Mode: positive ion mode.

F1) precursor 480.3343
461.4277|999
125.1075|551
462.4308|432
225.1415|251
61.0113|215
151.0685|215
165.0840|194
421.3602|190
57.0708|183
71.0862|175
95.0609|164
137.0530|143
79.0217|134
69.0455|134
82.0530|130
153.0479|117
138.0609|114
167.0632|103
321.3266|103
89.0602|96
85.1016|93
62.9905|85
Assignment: Small ions: 125.1075 C7H13N2+, 95.0609 C5H7N2+, 89.0602 C4H9O2+, 85.1016 C6H13+. No confident formula. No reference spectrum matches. Retention time: 731 s.

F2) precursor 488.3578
488.3583|999 [C26H50NO7+ precursor]
57.0707|975 [C4H9+]
89.0602|869
471.3313|722
133.0859|426
121.0649|409 [C8H9O+]
165.0910|252 [C10H13O2+]
472.3349|219
277.2162|204
359.2056|177
100.1125|176
59.0612|143
93.0704|137 [C7H9+]
91.0547|130 [C7H7+]
233.1893|112
95.0498|90 [C6H7O+]
177.1120|82
87.0446|81 [C4H7O2+]
105.0704|76 [C8H9+]
147.0807|63 [C10H11O+]
119.0859|62 [C9H11+]
209.1178|58 [C12H17O3+]
Assignment: [M+NH4]+ of C26H46O7, probably CC(C)(C)CC(C)(C)c1ccc(OCCOCCOCCOCCOCCOCCO)cc1. Class: Benzene and substituted derivatives. Retention time: 731 s.
Chance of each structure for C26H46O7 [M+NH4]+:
CC(C)(C)CC(C)(C)c1ccc(OCCOCCOCCOCCOCCOCCO)cc1, p=0.75
none of these, p=0.25

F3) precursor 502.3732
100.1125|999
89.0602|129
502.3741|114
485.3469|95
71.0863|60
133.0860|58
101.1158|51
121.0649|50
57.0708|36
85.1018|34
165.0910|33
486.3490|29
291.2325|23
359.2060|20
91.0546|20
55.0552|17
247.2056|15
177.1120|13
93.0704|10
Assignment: Candidate ion formulas, none certain: C27H52NO7+ (score 0.85, explains 60%). Under C27H52NO7+: peaks explained: 121.0649 C8H9O+, 71.0863 C5H11+. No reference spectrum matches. Retention time: 736 s.

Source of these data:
Source given for the study: Water
Preparation in this study: Passive sampler HLB disks freeze-dried, spiked with isotope-labelled standards, extracted with acetone, exchanged to methanol; reversed-phase LC-HRMS, pre-defined or in-house method.
Method: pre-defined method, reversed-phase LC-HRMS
Material: river water passive sampler extract
Accession: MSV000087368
